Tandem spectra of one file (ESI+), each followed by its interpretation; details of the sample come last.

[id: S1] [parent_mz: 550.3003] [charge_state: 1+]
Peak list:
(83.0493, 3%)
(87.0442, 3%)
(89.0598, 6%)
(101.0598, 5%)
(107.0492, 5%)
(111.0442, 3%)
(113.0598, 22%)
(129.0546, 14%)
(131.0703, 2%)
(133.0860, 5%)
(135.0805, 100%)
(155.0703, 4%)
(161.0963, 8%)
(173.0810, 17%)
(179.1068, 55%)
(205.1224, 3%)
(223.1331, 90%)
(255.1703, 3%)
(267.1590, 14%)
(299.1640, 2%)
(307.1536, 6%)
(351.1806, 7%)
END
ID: Likely formula C29H40O9 ([M+NH4]+, ion C29H44NO9+). Observed at 4.2 min.

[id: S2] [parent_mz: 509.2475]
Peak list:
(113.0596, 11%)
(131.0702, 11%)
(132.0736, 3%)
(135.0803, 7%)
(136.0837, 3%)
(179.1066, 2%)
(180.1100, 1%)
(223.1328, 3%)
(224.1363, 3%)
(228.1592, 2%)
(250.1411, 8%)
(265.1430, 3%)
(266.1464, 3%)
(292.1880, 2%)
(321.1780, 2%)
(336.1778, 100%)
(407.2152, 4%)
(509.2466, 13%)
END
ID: Likely formula C23H38N2O9 ([M+Na]+, ion C23H38N2NaO9+). This scan alone may not settle the call. Observed at 4.3 min.

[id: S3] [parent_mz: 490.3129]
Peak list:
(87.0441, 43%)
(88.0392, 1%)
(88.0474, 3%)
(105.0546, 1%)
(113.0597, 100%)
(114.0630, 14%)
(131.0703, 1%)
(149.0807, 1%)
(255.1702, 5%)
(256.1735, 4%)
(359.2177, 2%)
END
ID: Likely formula C23H40N2O8 ([M+NH4]+, ion C23H44N3O8+). Class: Carboxylic acids and derivatives. This scan alone may not settle the call. Observed at 4.3 min.

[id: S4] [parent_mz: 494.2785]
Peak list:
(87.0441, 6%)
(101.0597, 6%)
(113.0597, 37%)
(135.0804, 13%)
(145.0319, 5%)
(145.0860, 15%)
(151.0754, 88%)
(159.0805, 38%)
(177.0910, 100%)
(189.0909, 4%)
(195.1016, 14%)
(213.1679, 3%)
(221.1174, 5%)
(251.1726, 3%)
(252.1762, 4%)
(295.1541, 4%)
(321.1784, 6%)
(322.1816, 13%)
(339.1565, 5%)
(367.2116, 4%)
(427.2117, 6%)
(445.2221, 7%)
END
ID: By mass alone: 145.0860 C7H13O3+, 101.0597 C5H9O2+, 87.0441 C4H7O2+. Observed at 4.4 min.

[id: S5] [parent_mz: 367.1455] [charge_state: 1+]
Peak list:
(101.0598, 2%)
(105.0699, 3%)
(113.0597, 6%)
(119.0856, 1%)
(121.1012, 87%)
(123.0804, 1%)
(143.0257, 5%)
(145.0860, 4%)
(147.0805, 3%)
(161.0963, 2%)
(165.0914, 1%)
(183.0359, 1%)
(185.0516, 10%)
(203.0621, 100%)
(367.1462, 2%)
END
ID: By mass alone: 121.1012 C9H13+, 113.0597 C6H9O2+. Ranked ion formulas (unconfirmed): C21H20FN2O3+ 0.60. Top candidate: [M+H]+ of C21H19FN2O3. Observed at 4.4 min.

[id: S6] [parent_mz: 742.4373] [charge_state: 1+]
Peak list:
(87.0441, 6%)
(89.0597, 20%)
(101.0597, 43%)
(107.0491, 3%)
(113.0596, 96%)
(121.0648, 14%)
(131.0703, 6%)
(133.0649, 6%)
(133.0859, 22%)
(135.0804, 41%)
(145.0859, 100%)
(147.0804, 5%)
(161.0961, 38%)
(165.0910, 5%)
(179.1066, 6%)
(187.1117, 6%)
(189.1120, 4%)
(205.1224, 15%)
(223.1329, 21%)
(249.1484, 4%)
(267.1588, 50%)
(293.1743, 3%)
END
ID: Likely formula C38H60O13 ([M+NH4]+, ion C38H64NO13+). Observed at 4.6 min.

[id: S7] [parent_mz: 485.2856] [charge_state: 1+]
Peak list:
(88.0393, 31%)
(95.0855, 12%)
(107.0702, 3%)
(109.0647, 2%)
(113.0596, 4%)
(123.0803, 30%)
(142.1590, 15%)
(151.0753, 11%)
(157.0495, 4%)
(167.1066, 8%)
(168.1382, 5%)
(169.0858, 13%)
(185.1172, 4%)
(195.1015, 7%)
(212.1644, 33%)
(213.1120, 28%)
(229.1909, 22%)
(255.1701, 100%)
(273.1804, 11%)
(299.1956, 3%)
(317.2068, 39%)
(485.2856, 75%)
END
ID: Assigned ions: 317.2068 C15H29N2O5+, 255.1701 C13H23N2O3+. Tentative composition C24H41N2O8+. Observed at 4.7 min.

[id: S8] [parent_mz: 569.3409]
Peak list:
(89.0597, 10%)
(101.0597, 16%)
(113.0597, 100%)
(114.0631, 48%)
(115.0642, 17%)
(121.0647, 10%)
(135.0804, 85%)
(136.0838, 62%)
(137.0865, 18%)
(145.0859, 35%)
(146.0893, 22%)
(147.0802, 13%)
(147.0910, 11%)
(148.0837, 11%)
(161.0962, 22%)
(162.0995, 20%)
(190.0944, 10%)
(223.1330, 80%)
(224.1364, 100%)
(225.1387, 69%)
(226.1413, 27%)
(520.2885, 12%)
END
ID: By mass alone: 147.0910 C9H11N2+, 101.0597 C5H9O2+, 89.0597 C4H9O2+. Observed at 4.7 min.

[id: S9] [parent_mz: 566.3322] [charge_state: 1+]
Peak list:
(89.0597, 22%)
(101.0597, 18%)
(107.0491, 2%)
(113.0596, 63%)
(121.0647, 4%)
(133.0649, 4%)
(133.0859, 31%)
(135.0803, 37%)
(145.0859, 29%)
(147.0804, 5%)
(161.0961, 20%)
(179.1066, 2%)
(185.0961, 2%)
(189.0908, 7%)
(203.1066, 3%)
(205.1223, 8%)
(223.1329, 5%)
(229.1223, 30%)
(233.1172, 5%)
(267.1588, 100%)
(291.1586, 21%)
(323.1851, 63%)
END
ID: Likely formula C30H44O9 ([M+NH4]+, ion C30H48NO9+). Observed at 4.7 min.

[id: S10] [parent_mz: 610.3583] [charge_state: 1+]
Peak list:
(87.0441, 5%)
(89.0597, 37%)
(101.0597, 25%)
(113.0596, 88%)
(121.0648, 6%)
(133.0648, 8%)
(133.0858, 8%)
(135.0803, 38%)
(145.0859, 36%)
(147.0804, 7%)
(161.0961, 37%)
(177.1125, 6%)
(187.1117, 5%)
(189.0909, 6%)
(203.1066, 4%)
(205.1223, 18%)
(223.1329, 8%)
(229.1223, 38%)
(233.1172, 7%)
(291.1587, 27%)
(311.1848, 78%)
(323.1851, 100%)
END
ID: Likely formula C32H48O10 ([M+NH4]+, ion C32H52NO10+). Observed at 4.7 min.

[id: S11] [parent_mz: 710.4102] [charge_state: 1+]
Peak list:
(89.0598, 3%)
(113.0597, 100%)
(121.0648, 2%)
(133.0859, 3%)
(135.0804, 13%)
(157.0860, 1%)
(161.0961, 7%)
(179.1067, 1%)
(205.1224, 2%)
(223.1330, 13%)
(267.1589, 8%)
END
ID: Main product ions: 267.1589 C15H23O4+, 223.1330 C13H19O3+, 161.0961 C11H13O+, 135.0804 C9H11O+, 113.0597 C6H9O2+. Likely formula C37H56O12 ([M+NH4]+, ion C37H60NO12+). Class: Benzene and substituted derivatives. Observed at 4.8 min.
Candidates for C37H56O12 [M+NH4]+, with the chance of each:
C=C(C)C(=O)OCCOCCOCCOCCOCCOCCOCCOc1ccc(C(C)(C)c2ccc(OCCOCCO)cc2)cc1 (in silico), p=0.13
C=C(C)C(=O)OCCOCCOCCOCCOCCOCCOc1ccc(C(C)(C)c2ccc(OCCOCCOCCO)cc2)cc1 (in silico), p=0.04
not listed, p=0.83

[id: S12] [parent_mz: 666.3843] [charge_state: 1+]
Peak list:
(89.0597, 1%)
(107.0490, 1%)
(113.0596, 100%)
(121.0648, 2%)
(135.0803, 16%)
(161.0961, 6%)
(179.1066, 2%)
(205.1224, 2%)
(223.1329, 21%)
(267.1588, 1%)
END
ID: Likely formula C35H52O11 ([M+NH4]+, ion C35H56NO11+). Class: Benzene and substituted derivatives. Observed at 4.8 min.
Candidates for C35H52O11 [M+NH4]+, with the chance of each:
C=C(C)C(=O)OCCOCCOCCOc1ccc(C(C)(C)c2ccc(OCCOCCOCCOCCOCCO)cc2)cc1 (in silico), p=0.08
C=C(C)C(=O)OCCOCCOCCOCCOCCOCCOc1ccc(C(C)(C)c2ccc(OCCOCCO)cc2)cc1 (in silico), p=0.05
not listed, p=0.87

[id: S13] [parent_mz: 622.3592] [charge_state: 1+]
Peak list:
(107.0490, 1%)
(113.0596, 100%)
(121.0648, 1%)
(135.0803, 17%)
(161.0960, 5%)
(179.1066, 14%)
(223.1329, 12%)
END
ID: Fragments: 223.1329 C13H19O3+, 179.1066 C11H15O2+, 135.0803 C9H11O+, 113.0596 C6H9O2+. Tentative composition C33H52NO10+. Observed at 4.8 min.
Candidates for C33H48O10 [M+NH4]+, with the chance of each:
C=C(C)C(=O)OCCOCCOCCOc1ccc(C(C)(C)c2ccc(OCCOCCOCCOCCO)cc2)cc1 (in silico), p=0.15
not listed, p=0.85

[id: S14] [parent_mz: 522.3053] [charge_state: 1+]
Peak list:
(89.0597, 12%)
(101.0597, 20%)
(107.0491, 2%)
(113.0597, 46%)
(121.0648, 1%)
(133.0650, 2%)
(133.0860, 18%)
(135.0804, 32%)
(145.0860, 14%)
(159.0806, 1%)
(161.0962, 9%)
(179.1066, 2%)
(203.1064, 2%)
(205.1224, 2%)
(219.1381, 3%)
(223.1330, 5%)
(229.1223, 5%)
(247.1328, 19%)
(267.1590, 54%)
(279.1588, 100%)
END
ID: Peaks explained: 279.1588 C16H23O4+, 267.1590 C15H23O4+, 135.0804 C9H11O+, 113.0597 C6H9O2+. Tentative composition C28H44NO8+. Observed at 4.8 min.
Candidates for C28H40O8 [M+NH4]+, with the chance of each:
Cynatratoside A, COC1CC(OC2CCC3(C)C(=CCC4C(=O)OC5COC6(C)OC=C(CCC43)C56)C2)OC(C)C1O, p=0.35
COC1CC(OC2CCC3(C)C(=CCC4C3C(=O)OC43CCC4C(C)OC(=O)C43C)C2)OC(C)C1O, p=0.04
not listed, p=0.61

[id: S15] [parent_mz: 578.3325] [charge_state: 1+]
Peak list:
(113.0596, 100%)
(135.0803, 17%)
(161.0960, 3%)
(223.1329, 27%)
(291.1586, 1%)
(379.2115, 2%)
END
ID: Fragment formulas: 223.1329 C13H19O3+, 135.0803 C9H11O+, 113.0596 C6H9O2+. Likely formula C31H44O9 ([M+NH4]+, ion C31H48NO9+). Observed at 4.9 min.
Candidates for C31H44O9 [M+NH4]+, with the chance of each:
C=C(C)C(=O)OCCOCCOCCOCCOc1ccc(C(C)(C)c2ccc(OCCOCCO)cc2)cc1 (in silico), p=0.18
not listed, p=0.82

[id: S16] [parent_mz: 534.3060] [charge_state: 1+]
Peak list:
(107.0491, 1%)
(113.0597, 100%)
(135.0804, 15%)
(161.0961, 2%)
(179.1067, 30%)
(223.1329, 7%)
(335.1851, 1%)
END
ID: Fragments: 179.1067 C11H15O2+, 113.0597 C6H9O2+. Likely formula C29H40O8 ([M+NH4]+, ion C29H44NO8+). Observed at 4.9 min.
Candidates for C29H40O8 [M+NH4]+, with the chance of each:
C=C(C)C(=O)OCCOCCOCCOc1ccc(C(C)(C)c2ccc(OCCOCCO)cc2)cc1 (in silico), p=0.15
not listed, p=0.85

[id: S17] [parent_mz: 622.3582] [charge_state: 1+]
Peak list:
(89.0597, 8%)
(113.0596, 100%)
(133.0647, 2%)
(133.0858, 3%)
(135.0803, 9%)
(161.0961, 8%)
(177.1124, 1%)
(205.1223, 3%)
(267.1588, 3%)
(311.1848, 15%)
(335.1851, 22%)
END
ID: Fragment formulas: 335.1851 C19H27O5+, 311.1848 C17H27O5+, 161.0961 C11H13O+, 135.0803 C9H11O+, 113.0596 C6H9O2+, 89.0597 C4H9O2+. Tentative composition C33H52NO10+. Observed at 4.9 min.
Candidates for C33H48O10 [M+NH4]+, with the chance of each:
C=C(C)C(=O)OCCOCCOCCOc1ccc(C(C)(C)c2ccc(OCCOCCOCCOCCO)cc2)cc1 (in silico), p=0.15
not listed, p=0.85

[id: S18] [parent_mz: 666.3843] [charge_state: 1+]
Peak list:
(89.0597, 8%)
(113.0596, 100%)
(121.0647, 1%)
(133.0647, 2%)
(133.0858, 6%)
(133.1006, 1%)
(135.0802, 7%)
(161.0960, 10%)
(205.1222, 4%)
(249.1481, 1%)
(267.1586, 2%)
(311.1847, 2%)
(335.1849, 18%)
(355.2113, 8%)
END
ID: Assigned ions: 355.2113 C19H31O6+, 335.1849 C19H27O5+, 161.0960 C11H13O+, 135.0802 C9H11O+, 113.0596 C6H9O2+, 89.0597 C4H9O2+. Likely formula C35H52O11 ([M+NH4]+, ion C35H56NO11+). Class: Benzene and substituted derivatives. Observed at 4.9 min.
Candidates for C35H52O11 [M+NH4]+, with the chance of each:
C=C(C)C(=O)OCCOCCOCCOc1ccc(C(C)(C)c2ccc(OCCOCCOCCOCCOCCO)cc2)cc1 (in silico), p=0.08
C=C(C)C(=O)OCCOCCOCCOCCOCCOCCOc1ccc(C(C)(C)c2ccc(OCCOCCO)cc2)cc1 (in silico), p=0.05
not listed, p=0.87

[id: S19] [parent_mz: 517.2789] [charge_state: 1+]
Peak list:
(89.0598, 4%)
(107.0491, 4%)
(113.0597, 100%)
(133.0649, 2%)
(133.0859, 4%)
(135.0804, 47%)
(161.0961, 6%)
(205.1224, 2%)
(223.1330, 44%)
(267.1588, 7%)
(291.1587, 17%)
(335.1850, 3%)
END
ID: Tentative composition C29H41O8+. Observed at 4.9 min.

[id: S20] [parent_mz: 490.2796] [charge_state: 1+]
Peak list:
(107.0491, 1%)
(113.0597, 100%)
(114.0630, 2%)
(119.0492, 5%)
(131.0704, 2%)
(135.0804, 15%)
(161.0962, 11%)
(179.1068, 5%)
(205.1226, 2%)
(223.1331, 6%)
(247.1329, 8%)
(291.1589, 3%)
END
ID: Likely formula C27H36O7 ([M+NH4]+, ion C27H40NO7+). Observed at 5.1 min.

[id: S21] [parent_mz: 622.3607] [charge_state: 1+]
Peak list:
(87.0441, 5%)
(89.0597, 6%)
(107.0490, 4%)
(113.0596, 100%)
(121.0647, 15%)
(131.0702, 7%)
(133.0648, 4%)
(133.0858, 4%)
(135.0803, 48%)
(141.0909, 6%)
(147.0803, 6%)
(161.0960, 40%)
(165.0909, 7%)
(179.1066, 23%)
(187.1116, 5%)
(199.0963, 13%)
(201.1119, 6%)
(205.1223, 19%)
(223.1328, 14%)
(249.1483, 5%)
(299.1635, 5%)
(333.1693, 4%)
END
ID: Main product ions: 179.1066 C11H15O2+, 161.0960 C11H13O+, 135.0803 C9H11O+, 113.0596 C6H9O2+. Tentative composition C33H52NO10+. Observed at 5.1 min.
Candidates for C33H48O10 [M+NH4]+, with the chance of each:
C=C(C)C(=O)OCCOCCOCCOc1ccc(C(C)(C)c2ccc(OCCOCCOCCOCCO)cc2)cc1 (in silico), p=0.15
not listed, p=0.85

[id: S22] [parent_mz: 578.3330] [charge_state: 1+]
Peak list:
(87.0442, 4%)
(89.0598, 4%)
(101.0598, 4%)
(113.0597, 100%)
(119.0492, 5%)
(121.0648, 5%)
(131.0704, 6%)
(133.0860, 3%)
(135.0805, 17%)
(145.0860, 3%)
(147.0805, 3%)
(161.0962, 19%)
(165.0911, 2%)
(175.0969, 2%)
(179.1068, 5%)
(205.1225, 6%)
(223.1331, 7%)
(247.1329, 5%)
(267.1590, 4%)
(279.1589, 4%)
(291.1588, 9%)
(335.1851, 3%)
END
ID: Likely formula C31H44O9 ([M+NH4]+, ion C31H48NO9+). Observed at 5.1 min.

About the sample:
Species: Homo sapiens
Acquired on: Q Exactive
Study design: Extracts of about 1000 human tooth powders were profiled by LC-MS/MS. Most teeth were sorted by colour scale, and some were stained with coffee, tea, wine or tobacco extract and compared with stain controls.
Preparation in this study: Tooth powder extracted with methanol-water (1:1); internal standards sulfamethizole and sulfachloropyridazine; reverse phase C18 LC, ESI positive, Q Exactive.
Material: tooth powder
Extract: methanol-water (1:1)
Clinical group: no disease reported
Method: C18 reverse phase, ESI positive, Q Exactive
Dataset: phase2 1000 teeth
Keywords: Teeth, Stains
